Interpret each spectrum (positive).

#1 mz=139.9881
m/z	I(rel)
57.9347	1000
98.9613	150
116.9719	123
Reads as inorganic or metal-containing ion. (p = 0.80). RT = 8.8 min

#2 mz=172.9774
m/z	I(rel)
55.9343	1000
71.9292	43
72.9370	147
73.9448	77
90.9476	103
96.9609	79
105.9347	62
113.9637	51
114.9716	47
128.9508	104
Reads as inorganic or metal-containing ion. (p = 0.80). RT = 8.8 min

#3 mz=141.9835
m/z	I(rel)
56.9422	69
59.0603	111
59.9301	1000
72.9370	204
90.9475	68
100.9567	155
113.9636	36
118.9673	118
Reads as inorganic or metal-containing ion. (p = 0.80). RT = 8.8 min

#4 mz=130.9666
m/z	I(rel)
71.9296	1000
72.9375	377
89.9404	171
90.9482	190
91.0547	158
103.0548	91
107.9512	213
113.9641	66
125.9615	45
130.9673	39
Reads as inorganic or metal-containing ion. (p = 0.80). RT = 8.8 min

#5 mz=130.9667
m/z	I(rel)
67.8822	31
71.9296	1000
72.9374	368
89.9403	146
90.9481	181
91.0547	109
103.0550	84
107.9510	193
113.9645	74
Reads as inorganic or metal-containing ion. (p = 0.80). RT = 8.9 min

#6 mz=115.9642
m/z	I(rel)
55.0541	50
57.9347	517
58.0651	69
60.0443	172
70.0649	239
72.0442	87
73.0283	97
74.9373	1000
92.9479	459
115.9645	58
Likely nickel adduct ion: NiC2H4NO+. (p = 0.86). RT = 8.9 min

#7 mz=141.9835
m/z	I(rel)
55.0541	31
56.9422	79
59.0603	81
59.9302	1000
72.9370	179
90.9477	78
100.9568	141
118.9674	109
Reads as inorganic or metal-containing ion. (p = 0.80). RT = 8.9 min

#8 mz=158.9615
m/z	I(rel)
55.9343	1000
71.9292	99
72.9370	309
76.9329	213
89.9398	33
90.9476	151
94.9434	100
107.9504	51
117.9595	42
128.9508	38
Reads as inorganic or metal-containing ion. (p = 0.80). RT = 8.9 min

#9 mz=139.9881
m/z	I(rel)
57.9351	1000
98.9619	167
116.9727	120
Reads as inorganic or metal-containing ion. (p = 0.80). RT = 8.9 min

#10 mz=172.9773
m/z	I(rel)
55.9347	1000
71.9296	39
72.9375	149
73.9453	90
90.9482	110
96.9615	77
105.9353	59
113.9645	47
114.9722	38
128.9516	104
Reads as inorganic or metal-containing ion. (p = 0.80). RT = 8.9 min

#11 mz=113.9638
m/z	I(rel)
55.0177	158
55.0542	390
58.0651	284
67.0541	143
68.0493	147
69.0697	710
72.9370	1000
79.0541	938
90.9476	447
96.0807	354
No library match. No formula scored well. RT = 8.9 min

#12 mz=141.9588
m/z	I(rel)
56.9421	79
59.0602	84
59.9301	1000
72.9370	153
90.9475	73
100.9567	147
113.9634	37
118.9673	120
Reads as inorganic or metal-containing ion. (p = 0.80). RT = 8.9 min

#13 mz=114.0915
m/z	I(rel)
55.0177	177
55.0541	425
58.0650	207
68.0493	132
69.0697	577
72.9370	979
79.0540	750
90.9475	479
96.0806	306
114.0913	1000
Ion C6H12NO+, likely [M+H]+ of C6H11NO; structure open. (p = 0.79). RT = 8.9 min.
Peak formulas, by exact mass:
55.0177 = C3H3O+
55.0541 = C4H7+
58.0650 = C3H8N+
68.0493 = C4H6N+
69.0697 = C5H9+
79.0540 = C6H7+
96.0806 = C6H10N+
114.0913 = C6H12NO+ precursor
Chance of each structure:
Caprolactam, OC1=NCCCCC1 as [M+H]+: 0.12
Aminocaproic acid, NCCCCCC(=O)O as [M+H-H2O]+: 0.04
Leucine, CC(C)CC(N)C(=O)O as [M+H-H2O]+: 0.04
3-iminohexan-2-one, CCCC(=N)C(C)=O as [M+H]+: 0.03
other: 0.77

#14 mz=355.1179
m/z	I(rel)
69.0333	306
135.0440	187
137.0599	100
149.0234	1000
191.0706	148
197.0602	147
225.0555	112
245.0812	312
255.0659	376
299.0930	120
Ion C20H19O6+, likely [M+H]+ of C20H18O6; structure open. (p = 0.86). RT = 8.9 min.
Peak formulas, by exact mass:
69.0333 = C4H5O+
135.0440 = C8H7O2+
137.0599 = C8H9O2+
149.0234 = C8H5O3+
191.0706 = C11H11O3+
197.0602 = C13H9O2+
245.0812 = C14H13O4+
255.0659 = C15H11O4+
Chance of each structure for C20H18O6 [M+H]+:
Sesamin, c1cc2c(cc1C1OCC3C(c4ccc5c(c4)OCO5)OCC13)OCO2: 0.48
CC1C(=O)c2ccc3c(c2C(O)(c2ccc4c(c2)OCO4)C1C)OCO3: 0.09
CC1C(c2ccc3c(c2)OCO3)OC2(c3ccc4c(c3)OCO4)OC12C: 0.04
other: 0.39

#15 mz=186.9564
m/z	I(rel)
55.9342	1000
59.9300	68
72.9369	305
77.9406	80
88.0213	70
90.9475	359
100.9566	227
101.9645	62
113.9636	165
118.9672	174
Reads as inorganic or metal-containing ion. (p = 0.80). RT = 9.0 min

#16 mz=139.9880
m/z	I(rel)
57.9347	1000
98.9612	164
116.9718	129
Reads as inorganic or metal-containing ion. (p = 0.80). RT = 9.0 min

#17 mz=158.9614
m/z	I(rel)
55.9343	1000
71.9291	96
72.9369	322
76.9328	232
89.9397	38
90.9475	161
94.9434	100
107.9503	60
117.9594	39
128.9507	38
Reads as inorganic or metal-containing ion. (p = 0.80). RT = 9.0 min

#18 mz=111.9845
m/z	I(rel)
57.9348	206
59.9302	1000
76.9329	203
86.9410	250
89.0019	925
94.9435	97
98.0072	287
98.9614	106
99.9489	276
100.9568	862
Reads as inorganic or metal-containing ion. (p = 0.80). RT = 9.0 min

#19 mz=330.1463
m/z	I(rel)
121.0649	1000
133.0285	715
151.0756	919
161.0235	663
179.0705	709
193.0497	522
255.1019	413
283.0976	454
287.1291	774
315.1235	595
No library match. No formula scored well. Small ions: 151.0756 C9H11O2+, 121.0649 C8H9O+. RT = 9.0 min

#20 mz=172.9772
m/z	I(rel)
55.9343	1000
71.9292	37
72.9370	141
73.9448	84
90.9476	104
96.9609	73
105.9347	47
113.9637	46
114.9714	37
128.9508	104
Reads as inorganic or metal-containing ion. (p = 0.80). RT = 9.0 min

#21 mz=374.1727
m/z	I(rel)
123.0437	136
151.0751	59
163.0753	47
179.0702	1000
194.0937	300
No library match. Formula candidates: C17H29NO6P+, score 0.20. Small ions: 123.0437 C7H7O2+. RT = 9.0 min

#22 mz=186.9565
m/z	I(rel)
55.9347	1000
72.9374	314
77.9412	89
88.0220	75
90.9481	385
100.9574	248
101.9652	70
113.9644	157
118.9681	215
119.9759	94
Reads as inorganic or metal-containing ion. (p = 0.80). RT = 9.0 min

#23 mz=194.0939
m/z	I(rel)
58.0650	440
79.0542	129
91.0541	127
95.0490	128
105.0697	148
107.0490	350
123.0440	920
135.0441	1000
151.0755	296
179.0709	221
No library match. No formula scored well. Small ions: 151.0755 C9H11O2+, 123.0440 C7H7O2+, 107.0490 C7H7O+, 105.0697 C8H9+, 95.0490 C6H7O+, 91.0541 C7H7+, 79.0542 C6H7+, 58.0650 C3H8N+. RT = 9.0 min

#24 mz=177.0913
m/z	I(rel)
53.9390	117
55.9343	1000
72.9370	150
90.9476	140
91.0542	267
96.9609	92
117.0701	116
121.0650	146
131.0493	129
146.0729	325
The ion is C11H13O2+. Some main peaks are unassigned, so the spectrum may be mixed. RT = 9.0 min

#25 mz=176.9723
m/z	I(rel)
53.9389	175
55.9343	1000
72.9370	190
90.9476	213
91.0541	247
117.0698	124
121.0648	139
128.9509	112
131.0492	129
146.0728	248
Reads as inorganic or metal-containing ion. (p = 0.80). RT = 9.0 min

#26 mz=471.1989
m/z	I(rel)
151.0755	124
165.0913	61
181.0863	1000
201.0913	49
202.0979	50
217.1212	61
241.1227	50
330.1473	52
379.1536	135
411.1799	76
Best ion formula, uncertain: C24H32NaO8+. (p = 0.53). RT = 9.0 min.
Peak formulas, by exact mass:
151.0755 = C9H11O2+
165.0913 = C10H13O2+
181.0863 = C10H13O3+
201.0913 = C13H13O2+
217.1212 = C14H17O2+
241.1227 = C16H17O2+
379.1536 = C23H23O5+
411.1799 = C24H27O6+

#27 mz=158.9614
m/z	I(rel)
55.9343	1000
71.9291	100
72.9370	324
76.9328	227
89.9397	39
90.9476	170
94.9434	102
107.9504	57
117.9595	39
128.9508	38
Reads as inorganic or metal-containing ion. (p = 0.80). RT = 9.1 min

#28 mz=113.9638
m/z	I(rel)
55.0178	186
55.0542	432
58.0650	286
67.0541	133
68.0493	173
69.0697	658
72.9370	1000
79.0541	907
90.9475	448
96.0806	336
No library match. No formula scored well. RT = 9.1 min

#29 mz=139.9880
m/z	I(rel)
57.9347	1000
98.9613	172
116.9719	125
Reads as inorganic or metal-containing ion. (p = 0.80). RT = 9.1 min

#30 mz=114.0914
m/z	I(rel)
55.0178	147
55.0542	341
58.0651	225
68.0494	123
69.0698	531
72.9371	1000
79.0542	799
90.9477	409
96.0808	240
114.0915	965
Ion C6H12NO+, likely [M+H]+ of C6H11NO; structure open. (p = 0.79). RT = 9.1 min.
Peak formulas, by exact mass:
55.0178 = C3H3O+
55.0542 = C4H7+
58.0651 = C3H8N+
68.0494 = C4H6N+
69.0698 = C5H9+
79.0542 = C6H7+
96.0808 = C6H10N+
114.0915 = C6H12NO+ precursor
Chance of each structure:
Caprolactam, OC1=NCCCCC1 as [M+H]+: 0.12
Aminocaproic acid, NCCCCCC(=O)O as [M+H-H2O]+: 0.04
Leucine, CC(C)CC(N)C(=O)O as [M+H-H2O]+: 0.04
3-iminohexan-2-one, CCCC(=N)C(C)=O as [M+H]+: 0.03
other: 0.77

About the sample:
Organism or sample type: Piper
Mass spectrometer: Orbitrap ID-X
Preparation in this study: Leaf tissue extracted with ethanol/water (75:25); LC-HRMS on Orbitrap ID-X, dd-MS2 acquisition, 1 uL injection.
Extract: ethanol/water 75:25
Material: leaf
Method: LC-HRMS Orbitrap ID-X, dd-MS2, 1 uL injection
Data set: Piper Plants LC-HRMS Screening
Accession: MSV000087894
